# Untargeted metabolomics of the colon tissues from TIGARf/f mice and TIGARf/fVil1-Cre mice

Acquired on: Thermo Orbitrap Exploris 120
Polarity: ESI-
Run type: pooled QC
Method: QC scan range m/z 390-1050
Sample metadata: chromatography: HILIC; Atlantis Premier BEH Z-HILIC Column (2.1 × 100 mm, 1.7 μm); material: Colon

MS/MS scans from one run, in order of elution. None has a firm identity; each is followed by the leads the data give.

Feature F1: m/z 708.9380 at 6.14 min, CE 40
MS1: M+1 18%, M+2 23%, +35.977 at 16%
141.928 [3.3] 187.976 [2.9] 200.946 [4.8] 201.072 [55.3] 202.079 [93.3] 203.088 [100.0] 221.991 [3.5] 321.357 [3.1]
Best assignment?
Formula candidates: C16H15N4O22P2S-, score 0.17. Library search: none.

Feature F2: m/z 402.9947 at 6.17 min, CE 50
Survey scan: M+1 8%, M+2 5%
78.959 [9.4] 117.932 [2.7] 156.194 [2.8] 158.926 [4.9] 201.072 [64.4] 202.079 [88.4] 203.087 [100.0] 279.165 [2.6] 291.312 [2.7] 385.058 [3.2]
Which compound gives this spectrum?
Formula candidates: C16H17BrClO5-, score 0.15. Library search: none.

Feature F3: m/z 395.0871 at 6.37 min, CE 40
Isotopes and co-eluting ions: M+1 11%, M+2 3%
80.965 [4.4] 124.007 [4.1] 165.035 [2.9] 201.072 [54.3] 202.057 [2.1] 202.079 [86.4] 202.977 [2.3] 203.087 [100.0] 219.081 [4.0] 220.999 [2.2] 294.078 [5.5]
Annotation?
No formula scored well. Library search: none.

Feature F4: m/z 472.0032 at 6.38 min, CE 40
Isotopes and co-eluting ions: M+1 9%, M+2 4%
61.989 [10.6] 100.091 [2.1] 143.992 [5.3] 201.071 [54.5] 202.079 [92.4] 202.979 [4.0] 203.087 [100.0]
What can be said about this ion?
Probably not a sample metabolite as such: copper adduct ion, CuC14H16N3O10Na-.

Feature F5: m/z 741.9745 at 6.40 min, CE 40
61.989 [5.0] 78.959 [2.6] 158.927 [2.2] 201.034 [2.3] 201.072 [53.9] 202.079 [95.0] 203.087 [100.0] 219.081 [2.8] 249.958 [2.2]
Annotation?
No formula scored well. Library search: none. The spectrum may be mixed.

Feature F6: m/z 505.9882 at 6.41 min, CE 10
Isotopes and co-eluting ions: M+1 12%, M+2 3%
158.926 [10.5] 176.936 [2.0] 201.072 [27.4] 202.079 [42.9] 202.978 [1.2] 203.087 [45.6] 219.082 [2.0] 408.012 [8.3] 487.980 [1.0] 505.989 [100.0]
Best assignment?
Probably not a sample metabolite as such: copper adduct ion, CuC13H18N3O12Cl-.

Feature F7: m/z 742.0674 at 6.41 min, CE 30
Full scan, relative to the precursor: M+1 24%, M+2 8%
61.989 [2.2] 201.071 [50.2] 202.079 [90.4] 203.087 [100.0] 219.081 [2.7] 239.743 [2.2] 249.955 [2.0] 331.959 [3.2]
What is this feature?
Formula candidates: C35H20NO18-, score 0.16. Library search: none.

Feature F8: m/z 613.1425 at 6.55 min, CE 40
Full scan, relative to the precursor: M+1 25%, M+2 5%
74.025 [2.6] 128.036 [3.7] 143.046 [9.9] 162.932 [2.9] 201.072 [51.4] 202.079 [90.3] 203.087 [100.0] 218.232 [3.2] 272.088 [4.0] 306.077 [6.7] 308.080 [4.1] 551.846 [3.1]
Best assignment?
Low-mass fragments fit 143.046 C5H7N2O3-. Formula candidates: C27H25N4O13-, score 0.35. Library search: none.

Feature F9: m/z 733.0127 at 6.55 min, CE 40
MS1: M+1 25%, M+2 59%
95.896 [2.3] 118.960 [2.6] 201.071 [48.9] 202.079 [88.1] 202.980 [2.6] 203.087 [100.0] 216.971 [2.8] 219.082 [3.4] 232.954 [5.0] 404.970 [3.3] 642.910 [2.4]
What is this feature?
Formula candidates: C24H17N2O25-, score 0.26. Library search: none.

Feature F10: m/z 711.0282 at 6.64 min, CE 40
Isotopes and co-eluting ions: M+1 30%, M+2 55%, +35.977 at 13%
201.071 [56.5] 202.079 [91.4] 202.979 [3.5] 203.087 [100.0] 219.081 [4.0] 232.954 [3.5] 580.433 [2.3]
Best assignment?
Formula candidates: C22H19N2O25-, score 0.18. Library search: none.

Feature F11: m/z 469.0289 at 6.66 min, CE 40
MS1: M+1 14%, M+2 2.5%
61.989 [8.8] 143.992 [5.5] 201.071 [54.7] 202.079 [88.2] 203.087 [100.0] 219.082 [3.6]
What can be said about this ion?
Probably not a sample metabolite as such: copper adduct ion, CuC15H20NO12-.

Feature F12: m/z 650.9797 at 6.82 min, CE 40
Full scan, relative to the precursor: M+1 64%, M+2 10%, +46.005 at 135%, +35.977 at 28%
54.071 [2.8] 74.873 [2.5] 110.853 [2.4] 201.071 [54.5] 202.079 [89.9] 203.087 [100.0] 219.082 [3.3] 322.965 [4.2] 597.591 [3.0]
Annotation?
No formula scored well. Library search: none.

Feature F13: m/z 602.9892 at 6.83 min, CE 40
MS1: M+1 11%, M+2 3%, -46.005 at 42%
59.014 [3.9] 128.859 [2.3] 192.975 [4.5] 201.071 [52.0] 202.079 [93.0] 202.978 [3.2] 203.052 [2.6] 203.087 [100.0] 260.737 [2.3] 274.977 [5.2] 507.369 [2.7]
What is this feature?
Formula candidates: C16H15N2O21S-, score 0.14. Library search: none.

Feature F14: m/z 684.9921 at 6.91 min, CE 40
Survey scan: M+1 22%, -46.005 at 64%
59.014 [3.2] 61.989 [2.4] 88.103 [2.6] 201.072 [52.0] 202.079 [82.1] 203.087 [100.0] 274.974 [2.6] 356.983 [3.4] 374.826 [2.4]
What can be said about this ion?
Formula candidates: C23H13N2O23-, score 0.12. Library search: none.

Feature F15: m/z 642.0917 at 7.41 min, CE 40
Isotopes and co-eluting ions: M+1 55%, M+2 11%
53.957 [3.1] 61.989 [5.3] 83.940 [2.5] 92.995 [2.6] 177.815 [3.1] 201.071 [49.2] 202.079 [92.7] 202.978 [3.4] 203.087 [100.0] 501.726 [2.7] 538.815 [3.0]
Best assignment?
No formula scored well. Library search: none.

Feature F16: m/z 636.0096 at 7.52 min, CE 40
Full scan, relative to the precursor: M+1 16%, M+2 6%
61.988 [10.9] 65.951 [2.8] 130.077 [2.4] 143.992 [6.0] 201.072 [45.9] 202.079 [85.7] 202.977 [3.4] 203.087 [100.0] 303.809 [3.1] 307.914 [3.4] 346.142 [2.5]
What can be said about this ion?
Formula candidates: C20H20N3O15P2S-, score 0.23. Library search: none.

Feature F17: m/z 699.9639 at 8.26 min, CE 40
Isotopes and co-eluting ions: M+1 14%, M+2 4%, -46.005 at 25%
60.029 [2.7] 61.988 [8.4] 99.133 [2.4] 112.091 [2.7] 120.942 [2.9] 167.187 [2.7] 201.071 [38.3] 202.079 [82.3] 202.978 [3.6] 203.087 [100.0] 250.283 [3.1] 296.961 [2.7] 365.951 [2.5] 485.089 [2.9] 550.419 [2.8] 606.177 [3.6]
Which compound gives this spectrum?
Formula candidates: C16H19N3O22PS2-, score 0.12. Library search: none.

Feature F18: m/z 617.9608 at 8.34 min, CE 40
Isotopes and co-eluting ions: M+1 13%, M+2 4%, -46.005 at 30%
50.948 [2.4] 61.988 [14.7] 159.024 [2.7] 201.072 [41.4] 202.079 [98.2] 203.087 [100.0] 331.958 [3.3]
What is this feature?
Formula candidates: C16H13NO23P-, score 0.09. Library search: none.

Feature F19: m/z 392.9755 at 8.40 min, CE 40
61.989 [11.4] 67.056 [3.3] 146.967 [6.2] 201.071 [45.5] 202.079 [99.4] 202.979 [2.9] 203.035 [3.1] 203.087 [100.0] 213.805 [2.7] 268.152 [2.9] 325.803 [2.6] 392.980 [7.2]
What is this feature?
Formula candidates: C18H11Cl2O4S-, score 0.29. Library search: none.

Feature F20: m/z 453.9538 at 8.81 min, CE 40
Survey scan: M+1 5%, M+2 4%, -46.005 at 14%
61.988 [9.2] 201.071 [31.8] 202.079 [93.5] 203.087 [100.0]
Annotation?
Formula candidates: C16H13BrN3O4S2-, score 0.37. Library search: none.
